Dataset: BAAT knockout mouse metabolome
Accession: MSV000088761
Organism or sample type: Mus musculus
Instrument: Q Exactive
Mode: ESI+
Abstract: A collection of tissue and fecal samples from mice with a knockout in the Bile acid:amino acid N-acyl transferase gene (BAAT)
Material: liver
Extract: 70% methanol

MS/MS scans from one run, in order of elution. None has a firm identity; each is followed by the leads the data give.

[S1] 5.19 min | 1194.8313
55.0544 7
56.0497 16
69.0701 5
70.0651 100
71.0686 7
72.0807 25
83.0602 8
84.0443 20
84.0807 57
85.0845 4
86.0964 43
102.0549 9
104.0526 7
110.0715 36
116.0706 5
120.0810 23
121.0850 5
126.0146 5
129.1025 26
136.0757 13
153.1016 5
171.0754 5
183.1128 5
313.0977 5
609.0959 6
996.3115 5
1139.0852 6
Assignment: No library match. No formula scored well. By mass alone: 136.0757 C8H10NO+, 102.0549 C4H8NO2+, 86.0964 C5H12N+, 84.0807 C5H10N+, 84.0443 C4H6NO+, 83.0602 C4H7N2+, 72.0807 C4H10N+, 70.0651 C4H8N+, 69.0701 C5H9+, 56.0497 C3H6N+, 55.0544 C4H7+.

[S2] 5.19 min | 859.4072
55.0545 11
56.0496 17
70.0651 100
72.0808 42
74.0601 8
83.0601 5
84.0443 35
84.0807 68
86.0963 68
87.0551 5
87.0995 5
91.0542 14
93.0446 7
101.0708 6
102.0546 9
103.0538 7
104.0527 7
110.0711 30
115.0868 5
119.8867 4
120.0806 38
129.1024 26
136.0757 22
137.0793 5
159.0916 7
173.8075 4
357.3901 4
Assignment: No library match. No formula scored well. By mass alone: 159.0916 C10H11N2+, 136.0757 C8H10NO+, 110.0711 C5H8N3+, 103.0538 C8H7+, 102.0546 C4H8NO2+, 101.0708 C4H9N2O+, 93.0446 C5H5N2+, 91.0542 C7H7+, 86.0963 C5H12N+, 84.0807 C5H10N+, 84.0443 C4H6NO+, 74.0601 C3H8NO+, 72.0808 C4H10N+, 70.0651 C4H8N+, 56.0496 C3H6N+, 55.0545 C4H7+.

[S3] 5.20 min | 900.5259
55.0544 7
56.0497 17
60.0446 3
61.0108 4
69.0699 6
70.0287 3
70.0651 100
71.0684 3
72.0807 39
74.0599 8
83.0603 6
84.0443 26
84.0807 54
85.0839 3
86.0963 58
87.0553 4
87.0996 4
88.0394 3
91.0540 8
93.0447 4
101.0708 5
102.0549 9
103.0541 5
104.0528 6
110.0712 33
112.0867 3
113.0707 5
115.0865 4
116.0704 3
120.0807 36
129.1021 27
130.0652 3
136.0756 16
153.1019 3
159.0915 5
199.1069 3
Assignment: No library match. No formula scored well. By mass alone: 159.0915 C10H11N2+, 136.0756 C8H10NO+, 113.0707 C5H9N2O+, 110.0712 C5H8N3+, 102.0549 C4H8NO2+, 91.0540 C7H7+, 86.0963 C5H12N+, 84.0807 C5H10N+, 84.0443 C4H6NO+, 83.0603 C4H7N2+, 74.0599 C3H8NO+, 72.0807 C4H10N+, 70.0651 C4H8N+, 69.0699 C5H9+, 56.0497 C3H6N+, 55.0544 C4H7+.

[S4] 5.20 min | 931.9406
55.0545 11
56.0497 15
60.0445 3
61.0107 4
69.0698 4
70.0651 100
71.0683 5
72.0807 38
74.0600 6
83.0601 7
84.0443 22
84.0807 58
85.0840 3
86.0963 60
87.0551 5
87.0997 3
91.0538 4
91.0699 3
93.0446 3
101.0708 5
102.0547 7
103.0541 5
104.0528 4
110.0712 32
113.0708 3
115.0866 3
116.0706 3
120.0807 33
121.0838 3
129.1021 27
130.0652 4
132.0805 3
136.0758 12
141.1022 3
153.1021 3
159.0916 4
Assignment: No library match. No formula scored well. By mass alone: 136.0758 C8H10NO+, 110.0712 C5H8N3+, 102.0547 C4H8NO2+, 87.0551 C3H7N2O+, 86.0963 C5H12N+, 84.0807 C5H10N+, 84.0443 C4H6NO+, 83.0601 C4H7N2+, 74.0600 C3H8NO+, 72.0807 C4H10N+, 70.0651 C4H8N+, 56.0497 C3H6N+, 55.0545 C4H7+.

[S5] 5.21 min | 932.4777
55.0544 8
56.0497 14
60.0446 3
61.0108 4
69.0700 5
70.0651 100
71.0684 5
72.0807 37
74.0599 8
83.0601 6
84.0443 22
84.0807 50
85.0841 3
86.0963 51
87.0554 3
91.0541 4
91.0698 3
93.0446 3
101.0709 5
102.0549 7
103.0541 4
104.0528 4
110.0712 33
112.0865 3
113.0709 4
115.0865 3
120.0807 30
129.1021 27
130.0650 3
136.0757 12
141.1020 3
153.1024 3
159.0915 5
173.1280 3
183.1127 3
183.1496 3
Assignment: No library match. No formula scored well. By mass alone: 159.0915 C10H11N2+, 136.0757 C8H10NO+, 110.0712 C5H8N3+, 102.0549 C4H8NO2+, 86.0963 C5H12N+, 84.0807 C5H10N+, 84.0443 C4H6NO+, 83.0601 C4H7N2+, 74.0599 C3H8NO+, 72.0807 C4H10N+, 70.0651 C4H8N+, 56.0497 C3H6N+, 55.0544 C4H7+.

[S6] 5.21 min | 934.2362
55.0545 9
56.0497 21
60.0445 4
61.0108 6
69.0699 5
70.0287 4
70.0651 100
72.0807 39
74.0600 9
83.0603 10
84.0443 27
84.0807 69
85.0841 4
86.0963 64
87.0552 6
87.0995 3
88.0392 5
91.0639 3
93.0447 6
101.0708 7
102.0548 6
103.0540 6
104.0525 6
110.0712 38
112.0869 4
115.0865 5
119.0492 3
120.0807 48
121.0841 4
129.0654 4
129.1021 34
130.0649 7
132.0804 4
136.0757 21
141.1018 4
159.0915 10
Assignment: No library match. No formula scored well. By mass alone: 159.0915 C10H11N2+, 136.0757 C8H10NO+, 130.0649 C9H8N+, 110.0712 C5H8N3+, 103.0540 C8H7+, 102.0548 C4H8NO2+, 101.0708 C4H9N2O+, 93.0447 C5H5N2+, 87.0552 C3H7N2O+, 86.0963 C5H12N+, 84.0807 C5H10N+, 84.0443 C4H6NO+, 83.0603 C4H7N2+, 74.0600 C3H8NO+, 72.0807 C4H10N+, 70.0651 C4H8N+, 69.0699 C5H9+, 56.0497 C3H6N+, 55.0545 C4H7+.

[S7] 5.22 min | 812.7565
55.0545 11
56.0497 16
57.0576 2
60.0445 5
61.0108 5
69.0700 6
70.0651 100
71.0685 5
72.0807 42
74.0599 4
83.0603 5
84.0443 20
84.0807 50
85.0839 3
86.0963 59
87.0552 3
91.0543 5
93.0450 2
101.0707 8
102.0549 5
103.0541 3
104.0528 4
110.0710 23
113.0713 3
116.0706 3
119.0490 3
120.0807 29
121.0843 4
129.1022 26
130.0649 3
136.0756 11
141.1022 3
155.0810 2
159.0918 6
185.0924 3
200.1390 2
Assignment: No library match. No formula scored well. By mass alone: 159.0918 C10H11N2+, 136.0756 C8H10NO+, 110.0710 C5H8N3+, 101.0707 C4H9N2O+, 86.0963 C5H12N+, 84.0807 C5H10N+, 84.0443 C4H6NO+, 72.0807 C4H10N+, 70.0651 C4H8N+, 69.0700 C5H9+, 60.0445 C2H6NO+, 56.0497 C3H6N+, 55.0545 C4H7+.

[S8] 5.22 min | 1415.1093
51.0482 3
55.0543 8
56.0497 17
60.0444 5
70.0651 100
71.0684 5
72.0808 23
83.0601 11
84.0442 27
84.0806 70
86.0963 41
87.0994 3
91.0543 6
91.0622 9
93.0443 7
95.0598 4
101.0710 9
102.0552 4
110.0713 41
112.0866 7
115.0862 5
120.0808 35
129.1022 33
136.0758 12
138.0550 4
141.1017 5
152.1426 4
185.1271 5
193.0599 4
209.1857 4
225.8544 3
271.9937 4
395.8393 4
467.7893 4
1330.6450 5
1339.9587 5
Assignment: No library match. No formula scored well. By mass alone: 136.0758 C8H10NO+, 115.0862 C5H11N2O+, 112.0866 C5H10N3+, 110.0713 C5H8N3+, 101.0710 C4H9N2O+, 93.0443 C5H5N2+, 91.0543 C7H7+, 86.0963 C5H12N+, 84.0806 C5H10N+, 84.0442 C4H6NO+, 83.0601 C4H7N2+, 72.0808 C4H10N+, 70.0651 C4H8N+, 60.0444 C2H6NO+, 56.0497 C3H6N+, 55.0543 C4H7+.

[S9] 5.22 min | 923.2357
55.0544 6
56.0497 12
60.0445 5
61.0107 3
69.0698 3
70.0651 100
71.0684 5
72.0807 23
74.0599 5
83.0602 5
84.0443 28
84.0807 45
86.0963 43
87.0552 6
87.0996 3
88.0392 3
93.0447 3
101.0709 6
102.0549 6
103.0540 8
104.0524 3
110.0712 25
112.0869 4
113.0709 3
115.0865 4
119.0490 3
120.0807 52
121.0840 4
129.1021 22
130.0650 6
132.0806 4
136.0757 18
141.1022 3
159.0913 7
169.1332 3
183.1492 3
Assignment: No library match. No formula scored well. By mass alone: 159.0913 C10H11N2+, 136.0757 C8H10NO+, 130.0650 C9H8N+, 110.0712 C5H8N3+, 103.0540 C8H7+, 102.0549 C4H8NO2+, 101.0709 C4H9N2O+, 87.0552 C3H7N2O+, 86.0963 C5H12N+, 84.0807 C5H10N+, 84.0443 C4H6NO+, 83.0602 C4H7N2+, 74.0599 C3H8NO+, 72.0807 C4H10N+, 70.0651 C4H8N+, 56.0497 C3H6N+, 55.0544 C4H7+.

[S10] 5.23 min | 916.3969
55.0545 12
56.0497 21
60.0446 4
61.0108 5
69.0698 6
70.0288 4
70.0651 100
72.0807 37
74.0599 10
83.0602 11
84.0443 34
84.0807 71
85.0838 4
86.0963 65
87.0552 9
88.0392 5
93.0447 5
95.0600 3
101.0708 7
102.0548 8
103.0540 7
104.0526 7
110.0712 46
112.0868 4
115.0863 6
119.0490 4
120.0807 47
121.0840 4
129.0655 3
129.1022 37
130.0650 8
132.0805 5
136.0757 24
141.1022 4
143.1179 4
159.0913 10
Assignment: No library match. No formula scored well. By mass alone: 159.0913 C10H11N2+, 136.0757 C8H10NO+, 132.0805 C9H10N+, 130.0650 C9H8N+, 115.0863 C5H11N2O+, 110.0712 C5H8N3+, 103.0540 C8H7+, 102.0548 C4H8NO2+, 101.0708 C4H9N2O+, 88.0392 C3H6NO2+, 87.0552 C3H7N2O+, 86.0963 C5H12N+, 84.0807 C5H10N+, 84.0443 C4H6NO+, 83.0602 C4H7N2+, 74.0599 C3H8NO+, 72.0807 C4H10N+, 70.0651 C4H8N+, 69.0698 C5H9+, 56.0497 C3H6N+, 55.0545 C4H7+.

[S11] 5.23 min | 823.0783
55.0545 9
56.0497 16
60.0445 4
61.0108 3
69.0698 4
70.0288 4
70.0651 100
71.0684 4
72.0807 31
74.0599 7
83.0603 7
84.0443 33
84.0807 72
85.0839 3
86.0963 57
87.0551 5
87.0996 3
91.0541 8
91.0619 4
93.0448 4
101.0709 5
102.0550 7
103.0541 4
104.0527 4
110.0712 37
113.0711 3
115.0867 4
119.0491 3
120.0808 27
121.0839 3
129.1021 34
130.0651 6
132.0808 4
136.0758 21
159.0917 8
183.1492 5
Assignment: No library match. No formula scored well. By mass alone: 159.0917 C10H11N2+, 136.0758 C8H10NO+, 130.0651 C9H8N+, 110.0712 C5H8N3+, 102.0550 C4H8NO2+, 101.0709 C4H9N2O+, 91.0541 C7H7+, 87.0551 C3H7N2O+, 86.0963 C5H12N+, 84.0807 C5H10N+, 84.0443 C4H6NO+, 83.0603 C4H7N2+, 74.0599 C3H8NO+, 72.0807 C4H10N+, 70.0651 C4H8N+, 56.0497 C3H6N+, 55.0545 C4H7+.

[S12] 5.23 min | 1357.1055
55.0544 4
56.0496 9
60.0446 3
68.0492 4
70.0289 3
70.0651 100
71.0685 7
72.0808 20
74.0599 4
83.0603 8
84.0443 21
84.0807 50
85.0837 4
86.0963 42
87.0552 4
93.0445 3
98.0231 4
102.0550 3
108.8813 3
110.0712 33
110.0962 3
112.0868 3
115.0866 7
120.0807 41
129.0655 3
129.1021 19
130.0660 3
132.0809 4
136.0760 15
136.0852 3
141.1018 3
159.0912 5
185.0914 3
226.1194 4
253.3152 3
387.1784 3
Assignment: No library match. No formula scored well. By mass alone: 136.0760 C8H10NO+, 115.0866 C5H11N2O+, 110.0712 C5H8N3+, 86.0963 C5H12N+, 84.0807 C5H10N+, 84.0443 C4H6NO+, 83.0603 C4H7N2+, 72.0808 C4H10N+, 70.0651 C4H8N+, 56.0496 C3H6N+.

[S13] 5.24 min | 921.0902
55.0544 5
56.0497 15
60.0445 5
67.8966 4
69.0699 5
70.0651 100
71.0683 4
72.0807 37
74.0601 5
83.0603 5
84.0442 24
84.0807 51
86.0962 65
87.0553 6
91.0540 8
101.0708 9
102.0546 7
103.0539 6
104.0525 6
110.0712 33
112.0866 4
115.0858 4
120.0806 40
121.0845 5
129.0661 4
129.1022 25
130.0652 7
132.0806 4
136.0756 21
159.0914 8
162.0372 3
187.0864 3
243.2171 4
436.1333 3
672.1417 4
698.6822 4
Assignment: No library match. No formula scored well. By mass alone: 159.0914 C10H11N2+, 136.0756 C8H10NO+, 130.0652 C9H8N+, 110.0712 C5H8N3+, 103.0539 C8H7+, 102.0546 C4H8NO2+, 101.0708 C4H9N2O+, 91.0540 C7H7+, 87.0553 C3H7N2O+, 86.0962 C5H12N+, 84.0807 C5H10N+, 84.0442 C4H6NO+, 83.0603 C4H7N2+, 74.0601 C3H8NO+, 72.0807 C4H10N+, 70.0651 C4H8N+, 69.0699 C5H9+, 60.0445 C2H6NO+, 56.0497 C3H6N+, 55.0544 C4H7+.

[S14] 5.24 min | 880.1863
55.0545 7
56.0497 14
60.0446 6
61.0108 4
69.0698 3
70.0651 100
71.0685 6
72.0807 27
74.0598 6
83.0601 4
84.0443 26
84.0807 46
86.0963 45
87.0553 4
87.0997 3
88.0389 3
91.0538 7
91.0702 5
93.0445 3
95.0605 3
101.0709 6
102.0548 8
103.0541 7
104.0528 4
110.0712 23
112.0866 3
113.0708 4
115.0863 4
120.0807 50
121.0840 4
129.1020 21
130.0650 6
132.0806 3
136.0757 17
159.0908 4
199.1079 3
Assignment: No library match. No formula scored well. By mass alone: 136.0757 C8H10NO+, 130.0650 C9H8N+, 110.0712 C5H8N3+, 103.0541 C8H7+, 102.0548 C4H8NO2+, 101.0709 C4H9N2O+, 91.0538 C7H7+, 86.0963 C5H12N+, 84.0807 C5H10N+, 84.0443 C4H6NO+, 74.0598 C3H8NO+, 72.0807 C4H10N+, 70.0651 C4H8N+, 60.0446 C2H6NO+, 56.0497 C3H6N+, 55.0545 C4H7+.

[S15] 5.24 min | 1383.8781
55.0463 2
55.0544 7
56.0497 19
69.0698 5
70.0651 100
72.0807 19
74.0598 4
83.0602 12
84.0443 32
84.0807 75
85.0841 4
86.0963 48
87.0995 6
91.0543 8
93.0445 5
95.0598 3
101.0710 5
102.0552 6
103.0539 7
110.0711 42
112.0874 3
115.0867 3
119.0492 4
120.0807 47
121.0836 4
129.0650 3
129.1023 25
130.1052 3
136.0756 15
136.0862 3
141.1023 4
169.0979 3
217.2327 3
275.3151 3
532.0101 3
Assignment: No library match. No formula scored well. By mass alone: 136.0756 C8H10NO+, 110.0711 C5H8N3+, 103.0539 C8H7+, 102.0552 C4H8NO2+, 93.0445 C5H5N2+, 91.0543 C7H7+, 86.0963 C5H12N+, 84.0807 C5H10N+, 84.0443 C4H6NO+, 83.0602 C4H7N2+, 72.0807 C4H10N+, 70.0651 C4H8N+, 69.0698 C5H9+, 56.0497 C3H6N+, 55.0544 C4H7+.

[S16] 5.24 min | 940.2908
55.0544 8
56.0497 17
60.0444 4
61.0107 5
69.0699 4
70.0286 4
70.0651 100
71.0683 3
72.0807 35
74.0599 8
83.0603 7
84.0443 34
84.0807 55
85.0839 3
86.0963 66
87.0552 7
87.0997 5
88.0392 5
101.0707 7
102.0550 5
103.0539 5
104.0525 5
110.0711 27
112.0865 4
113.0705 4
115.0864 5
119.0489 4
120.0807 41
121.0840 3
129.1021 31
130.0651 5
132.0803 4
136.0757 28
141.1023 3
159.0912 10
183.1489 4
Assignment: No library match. No formula scored well. By mass alone: 159.0912 C10H11N2+, 136.0757 C8H10NO+, 130.0651 C9H8N+, 110.0711 C5H8N3+, 102.0550 C4H8NO2+, 101.0707 C4H9N2O+, 87.0552 C3H7N2O+, 86.0963 C5H12N+, 84.0807 C5H10N+, 84.0443 C4H6NO+, 83.0603 C4H7N2+, 74.0599 C3H8NO+, 72.0807 C4H10N+, 70.0651 C4H8N+, 56.0497 C3H6N+, 55.0544 C4H7+.
